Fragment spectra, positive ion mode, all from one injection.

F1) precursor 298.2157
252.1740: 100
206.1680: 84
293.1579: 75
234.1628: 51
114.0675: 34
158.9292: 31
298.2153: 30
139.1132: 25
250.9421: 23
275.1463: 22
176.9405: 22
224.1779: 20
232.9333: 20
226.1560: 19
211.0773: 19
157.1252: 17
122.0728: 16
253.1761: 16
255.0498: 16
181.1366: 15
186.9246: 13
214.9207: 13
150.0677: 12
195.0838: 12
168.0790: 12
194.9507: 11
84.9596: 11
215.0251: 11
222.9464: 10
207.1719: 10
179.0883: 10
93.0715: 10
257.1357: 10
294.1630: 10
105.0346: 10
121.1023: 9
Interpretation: Mass differences fit C2H6O to 252.1740. Small ions: 121.1023 C9H13+, 93.0715 C7H9+. Eluted at 3.9 min.

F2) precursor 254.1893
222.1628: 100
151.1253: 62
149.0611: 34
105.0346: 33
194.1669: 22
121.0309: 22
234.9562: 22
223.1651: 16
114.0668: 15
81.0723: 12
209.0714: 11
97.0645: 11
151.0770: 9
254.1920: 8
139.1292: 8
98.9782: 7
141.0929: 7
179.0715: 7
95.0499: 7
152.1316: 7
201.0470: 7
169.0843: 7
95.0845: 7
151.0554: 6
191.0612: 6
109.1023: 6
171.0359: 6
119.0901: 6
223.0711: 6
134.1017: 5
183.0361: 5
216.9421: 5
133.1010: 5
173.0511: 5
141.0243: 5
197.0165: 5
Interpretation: Mass differences fit CH4O to 222.1628, C2H4O2 to 194.1669. Small ions: 141.0929 C8H13O2+, 109.1023 C8H13+. Eluted at 3.9 min.

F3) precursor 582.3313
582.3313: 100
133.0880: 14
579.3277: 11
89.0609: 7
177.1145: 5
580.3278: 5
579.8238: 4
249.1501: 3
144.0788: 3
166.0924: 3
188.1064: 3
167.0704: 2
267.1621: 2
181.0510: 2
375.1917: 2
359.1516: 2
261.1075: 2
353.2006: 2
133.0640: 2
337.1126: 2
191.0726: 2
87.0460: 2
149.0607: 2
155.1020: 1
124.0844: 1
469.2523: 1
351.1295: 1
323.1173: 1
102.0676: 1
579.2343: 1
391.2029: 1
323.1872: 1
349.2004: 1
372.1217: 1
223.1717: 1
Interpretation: Small ions: 89.0609 C4H9O2+, 87.0460 C4H7O2+. Commonly read as 89.0609 (polyethylene glycol unit), though other structures fit. Eluted at 4.0 min.

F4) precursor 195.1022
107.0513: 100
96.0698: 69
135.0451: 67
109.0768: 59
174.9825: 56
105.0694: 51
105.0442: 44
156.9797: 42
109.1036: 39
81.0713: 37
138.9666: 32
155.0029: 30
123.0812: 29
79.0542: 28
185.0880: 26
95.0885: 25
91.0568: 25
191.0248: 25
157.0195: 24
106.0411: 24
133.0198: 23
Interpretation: Best ion formula, uncertain: C11H15O3+. Eluted at 4.2 min.

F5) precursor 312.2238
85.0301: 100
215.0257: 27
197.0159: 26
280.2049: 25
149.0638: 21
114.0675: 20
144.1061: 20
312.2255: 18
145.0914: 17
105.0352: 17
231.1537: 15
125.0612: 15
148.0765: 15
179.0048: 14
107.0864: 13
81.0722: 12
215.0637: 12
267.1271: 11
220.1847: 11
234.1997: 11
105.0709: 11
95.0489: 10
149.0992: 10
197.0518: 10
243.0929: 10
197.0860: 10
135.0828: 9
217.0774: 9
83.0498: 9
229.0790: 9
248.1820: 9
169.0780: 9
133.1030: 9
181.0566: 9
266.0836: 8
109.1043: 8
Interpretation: Small ions: 107.0864 C8H11+, 85.0301 C4H5O2+. Eluted at 4.4 min.

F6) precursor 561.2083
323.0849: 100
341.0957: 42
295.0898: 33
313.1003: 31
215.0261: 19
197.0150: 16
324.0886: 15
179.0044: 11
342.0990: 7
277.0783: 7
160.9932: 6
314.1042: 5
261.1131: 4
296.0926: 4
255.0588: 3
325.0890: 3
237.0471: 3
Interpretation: Tentative formulas, best first: C27H33N2O11+, score 0.38. Eluted at 4.5 min.

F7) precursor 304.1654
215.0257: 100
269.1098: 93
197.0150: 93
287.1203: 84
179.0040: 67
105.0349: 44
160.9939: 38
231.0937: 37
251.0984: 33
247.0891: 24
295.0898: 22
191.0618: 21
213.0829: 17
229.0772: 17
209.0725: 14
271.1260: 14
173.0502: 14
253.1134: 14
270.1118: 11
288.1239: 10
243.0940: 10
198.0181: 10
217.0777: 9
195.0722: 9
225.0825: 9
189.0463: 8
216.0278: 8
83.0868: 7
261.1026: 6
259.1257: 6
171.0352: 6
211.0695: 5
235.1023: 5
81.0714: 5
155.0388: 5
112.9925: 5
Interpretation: Small ions: 83.0868 C6H11+, 81.0714 C6H9+. Eluted at 4.6 min.

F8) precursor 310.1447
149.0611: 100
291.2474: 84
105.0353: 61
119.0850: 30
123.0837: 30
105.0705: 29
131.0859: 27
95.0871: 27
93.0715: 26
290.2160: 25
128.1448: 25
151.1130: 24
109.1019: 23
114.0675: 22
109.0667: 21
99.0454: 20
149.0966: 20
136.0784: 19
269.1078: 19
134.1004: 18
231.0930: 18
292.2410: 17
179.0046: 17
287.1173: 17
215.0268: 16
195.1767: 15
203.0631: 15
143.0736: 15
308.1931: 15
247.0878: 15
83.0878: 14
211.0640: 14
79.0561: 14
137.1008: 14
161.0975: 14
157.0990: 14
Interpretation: Small ions: 128.1448 C8H18N+, 109.1019 C8H13+, 109.0667 C7H9O+, 95.0871 C7H11+, 93.0715 C7H9+, 79.0561 C6H7+. Eluted at 4.7 min.

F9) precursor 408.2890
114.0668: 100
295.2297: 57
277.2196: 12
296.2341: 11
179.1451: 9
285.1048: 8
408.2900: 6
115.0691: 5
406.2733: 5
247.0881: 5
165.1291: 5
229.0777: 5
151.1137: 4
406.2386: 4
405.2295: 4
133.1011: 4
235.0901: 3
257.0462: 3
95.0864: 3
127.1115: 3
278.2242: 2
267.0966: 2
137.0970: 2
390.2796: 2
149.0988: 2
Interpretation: Tentative formulas, best first: C27H38NO2+, score 0.80; C22H38N3O4+, score 0.13. The first would be C27H37NO2 as [M+H]+. If C27H38NO2+: peaks explained: 277.2196 C18H29O2+, 179.1451 C12H19O+, 165.1291 C11H17O+, 151.1137 C10H15O+. Eluted at 4.9 min.

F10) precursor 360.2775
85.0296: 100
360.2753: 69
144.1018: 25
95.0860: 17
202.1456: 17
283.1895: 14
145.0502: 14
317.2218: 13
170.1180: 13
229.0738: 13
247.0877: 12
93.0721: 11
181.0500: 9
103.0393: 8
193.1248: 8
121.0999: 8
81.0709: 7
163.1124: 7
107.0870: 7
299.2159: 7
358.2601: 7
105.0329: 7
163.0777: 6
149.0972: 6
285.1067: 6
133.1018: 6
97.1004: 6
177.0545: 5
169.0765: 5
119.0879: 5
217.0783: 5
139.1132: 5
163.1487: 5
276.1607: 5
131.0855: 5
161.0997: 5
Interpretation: Tentatively the lipid CAR 12:0;O (C19H38NO5, [M]+). Eluted at 4.9 min.
Annotated peaks: 360.2753 C19H38NO5+ (precursor); 283.1895 C16H27O4+ (loss of C3H11NO); 202.1456 C10H20NO3+; 193.1248 C12H17O2+; 170.1180 C9H16NO2+; 163.1487 C12H19+; 163.1124 C11H15O+; 149.0972 C10H13O+; 145.0502 C6H9O4+; 144.1018 C7H14NO2+; 139.1132 C9H15O+; 133.1018 C10H13+; 131.0855 C10H11+; 121.0999 C9H13+; 107.0870 C8H11+; 105.0329 C7H5O+; 103.0393 C4H7O3+; 97.1004 C7H13+; 95.0860 C7H11+; 85.0296 C4H5O2+; 81.0709 C6H9+

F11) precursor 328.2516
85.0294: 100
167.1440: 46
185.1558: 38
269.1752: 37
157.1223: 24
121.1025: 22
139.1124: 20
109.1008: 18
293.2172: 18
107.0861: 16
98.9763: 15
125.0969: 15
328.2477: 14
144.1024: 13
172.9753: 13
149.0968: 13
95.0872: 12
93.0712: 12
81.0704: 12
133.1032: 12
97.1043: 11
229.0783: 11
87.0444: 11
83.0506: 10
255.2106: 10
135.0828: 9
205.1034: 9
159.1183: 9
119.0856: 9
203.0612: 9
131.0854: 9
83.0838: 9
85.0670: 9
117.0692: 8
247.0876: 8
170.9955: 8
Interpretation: Tentatively the lipid CAR 11:1 (C18H33NO4, [M+H]+). Eluted at 5.0 min.
Annotated peaks: 328.2477 C18H34NO4+ (precursor); 269.1752 C15H25O4+ (loss of C3H9N); 185.1558 C11H21O2+; 167.1440 C11H19O+; 159.1183 C12H15+; 157.1223 C9H17O2+; 149.0968 C10H13O+; 144.1024 C7H14NO2+; 139.1124 C9H15O+; 133.1032 C10H13+; 131.0854 C10H11+; 125.0969 C8H13O+; 121.1025 C9H13+; 119.0856 C9H11+; 117.0692 C9H9+; 109.1008 C8H13+; 107.0861 C8H11+; 95.0872 C7H11+; 93.0712 C7H9+; 87.0444 C4H7O2+; 85.0294 C4H5O2+; 83.0838 C6H11+; 83.0506 C5H7O+; 81.0704 C6H9+

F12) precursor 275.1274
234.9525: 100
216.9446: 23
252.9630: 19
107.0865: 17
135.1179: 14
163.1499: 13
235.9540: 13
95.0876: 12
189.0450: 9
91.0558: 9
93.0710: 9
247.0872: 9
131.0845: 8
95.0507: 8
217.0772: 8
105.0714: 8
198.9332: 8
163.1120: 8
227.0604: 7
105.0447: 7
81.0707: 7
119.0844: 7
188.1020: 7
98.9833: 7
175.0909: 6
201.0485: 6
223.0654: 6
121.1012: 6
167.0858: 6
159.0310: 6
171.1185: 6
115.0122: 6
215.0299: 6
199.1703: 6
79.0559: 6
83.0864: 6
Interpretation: Small ions: 163.1499 C12H19+, 135.1179 C10H15+, 107.0865 C8H11+, 95.0876 C7H11+, 93.0710 C7H9+, 83.0864 C6H11+, 81.0707 C6H9+, 79.0559 C6H7+. Eluted at 5.0 min.

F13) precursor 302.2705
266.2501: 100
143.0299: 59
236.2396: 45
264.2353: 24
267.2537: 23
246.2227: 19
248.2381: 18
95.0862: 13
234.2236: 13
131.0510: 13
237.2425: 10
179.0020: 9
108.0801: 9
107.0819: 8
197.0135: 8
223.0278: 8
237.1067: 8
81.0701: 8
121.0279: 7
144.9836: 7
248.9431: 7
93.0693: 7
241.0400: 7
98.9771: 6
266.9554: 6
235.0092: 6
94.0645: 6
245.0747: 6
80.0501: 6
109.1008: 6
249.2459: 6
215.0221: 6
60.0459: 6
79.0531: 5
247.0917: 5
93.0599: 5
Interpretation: Best ion formula, uncertain: C17H36NO3+. Eluted at 5.1 min.
Annotated peaks: 266.2501 C17H32NO+ (loss of 2 H2O); 248.2381 C17H30N+ (loss of 3 H2O); 236.2396 C16H30N+ (loss of CH6O3); 234.2236 C16H28N+ (loss of CH8O3); 109.1008 C8H13+; 108.0801 C7H10N+; 95.0862 C7H11+; 94.0645 C6H8N+; 93.0693 C7H9+; 81.0701 C6H9+; 80.0501 C5H6N+; 79.0531 C6H7+; 60.0459 C2H6NO+

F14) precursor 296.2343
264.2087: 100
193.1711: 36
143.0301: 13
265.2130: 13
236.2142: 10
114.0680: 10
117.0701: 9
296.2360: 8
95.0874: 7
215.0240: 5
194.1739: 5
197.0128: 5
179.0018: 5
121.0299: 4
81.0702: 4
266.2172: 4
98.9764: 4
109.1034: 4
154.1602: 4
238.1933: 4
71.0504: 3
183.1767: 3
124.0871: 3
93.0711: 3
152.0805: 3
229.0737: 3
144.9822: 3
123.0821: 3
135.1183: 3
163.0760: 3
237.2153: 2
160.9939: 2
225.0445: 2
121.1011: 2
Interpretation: Mass differences fit CH4O to 264.2087. Small ions: 95.0874 C7H11+. Tentative formulas, best first: C16H30N3O2+, score 0.26. Eluted at 5.2 min.

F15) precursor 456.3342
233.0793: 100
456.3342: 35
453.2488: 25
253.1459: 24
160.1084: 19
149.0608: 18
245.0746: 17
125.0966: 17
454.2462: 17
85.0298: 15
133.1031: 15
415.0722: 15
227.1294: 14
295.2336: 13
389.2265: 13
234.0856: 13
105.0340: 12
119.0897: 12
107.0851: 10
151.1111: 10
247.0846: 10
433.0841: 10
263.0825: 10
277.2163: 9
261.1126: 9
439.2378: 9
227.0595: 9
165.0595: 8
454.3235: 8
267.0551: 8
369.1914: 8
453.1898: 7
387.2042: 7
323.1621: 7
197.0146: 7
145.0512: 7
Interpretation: Best ion formula, uncertain: C25H46NO6+. The call may need more than this one scan. Eluted at 5.2 min.
Annotated peaks: 456.3342 C25H46NO6+ (precursor); 277.2163 C18H29O2+; 253.1459 C14H21O4+; 233.0793 C13H13O4+; 227.1294 C12H19O4+; 151.1111 C10H15O+; 149.0608 C9H9O2+; 145.0512 C6H9O4+; 133.1031 C10H13+; 125.0966 C8H13O+; 107.0851 C8H11+; 105.0340 C7H5O+; 85.0298 C4H5O2+

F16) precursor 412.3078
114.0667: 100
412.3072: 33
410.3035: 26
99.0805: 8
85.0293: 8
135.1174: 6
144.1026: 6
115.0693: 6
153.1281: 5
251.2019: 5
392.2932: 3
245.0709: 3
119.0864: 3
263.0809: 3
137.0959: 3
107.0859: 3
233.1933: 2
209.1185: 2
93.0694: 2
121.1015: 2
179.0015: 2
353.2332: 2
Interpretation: Small ions: 85.0293 C4H5O2+. Tentative formulas, best first: C23H42NO5+, score 0.30. Eluted at 5.2 min.

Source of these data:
Organism: Homo sapiens
MS platform: impact
Run details: material: feces; extract: methanol-water (1:1); clinical group: healthy; method: C18 reverse phase, positive ESI, Bruker Maxis Impact
Project: SEED Grants - - Fecal
